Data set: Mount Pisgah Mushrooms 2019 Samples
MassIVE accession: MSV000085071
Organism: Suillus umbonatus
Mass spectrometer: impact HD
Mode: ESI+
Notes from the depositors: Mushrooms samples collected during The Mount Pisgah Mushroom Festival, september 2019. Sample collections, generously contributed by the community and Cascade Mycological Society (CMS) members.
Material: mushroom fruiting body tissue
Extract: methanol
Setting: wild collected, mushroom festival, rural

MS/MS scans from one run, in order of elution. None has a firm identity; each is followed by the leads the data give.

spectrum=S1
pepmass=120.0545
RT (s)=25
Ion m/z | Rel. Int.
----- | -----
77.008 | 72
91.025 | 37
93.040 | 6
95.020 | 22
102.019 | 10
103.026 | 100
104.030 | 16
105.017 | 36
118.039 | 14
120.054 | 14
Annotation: Small ions: 118.039 C6H4N3+.

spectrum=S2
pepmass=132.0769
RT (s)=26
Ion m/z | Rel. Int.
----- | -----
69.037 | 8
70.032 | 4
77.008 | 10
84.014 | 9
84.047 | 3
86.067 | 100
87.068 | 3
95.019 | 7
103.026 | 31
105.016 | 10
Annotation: C4H10N3O2+; most likely C4H9N3O2 as [M+H]+. No structure assigned. Some main peaks are unassigned, so the spectrum may be mixed.

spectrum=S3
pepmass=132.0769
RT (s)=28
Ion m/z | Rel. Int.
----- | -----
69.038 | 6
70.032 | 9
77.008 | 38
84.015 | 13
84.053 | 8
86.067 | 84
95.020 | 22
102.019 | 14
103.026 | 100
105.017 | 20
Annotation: Composition C4H10N3O2+; not identified further. A better scan would help confirm this. Some main peaks are unassigned, so the spectrum may be mixed.

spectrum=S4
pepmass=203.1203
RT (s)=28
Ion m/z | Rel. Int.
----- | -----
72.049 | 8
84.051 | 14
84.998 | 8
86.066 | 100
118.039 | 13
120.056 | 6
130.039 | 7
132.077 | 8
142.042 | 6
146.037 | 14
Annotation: Unassigned.

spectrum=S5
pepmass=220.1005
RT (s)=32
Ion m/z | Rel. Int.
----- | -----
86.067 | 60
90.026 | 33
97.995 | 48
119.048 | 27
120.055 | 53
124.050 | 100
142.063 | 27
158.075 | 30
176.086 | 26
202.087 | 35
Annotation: Not annotated.

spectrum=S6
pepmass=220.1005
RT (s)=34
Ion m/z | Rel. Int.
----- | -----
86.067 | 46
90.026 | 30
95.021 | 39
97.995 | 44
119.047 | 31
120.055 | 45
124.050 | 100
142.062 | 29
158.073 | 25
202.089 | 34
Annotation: Losses from the precursor: H2O to 202.089.

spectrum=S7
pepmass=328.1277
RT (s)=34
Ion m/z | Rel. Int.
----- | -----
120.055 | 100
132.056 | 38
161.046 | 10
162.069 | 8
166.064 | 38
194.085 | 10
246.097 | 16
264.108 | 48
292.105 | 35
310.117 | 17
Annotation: Losses from the precursor: H2O to 310.117, 2 H2O to 292.105.

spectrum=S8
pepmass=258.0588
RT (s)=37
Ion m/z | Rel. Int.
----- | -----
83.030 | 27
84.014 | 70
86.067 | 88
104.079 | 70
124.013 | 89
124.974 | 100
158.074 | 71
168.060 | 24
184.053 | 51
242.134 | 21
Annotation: Unknown.
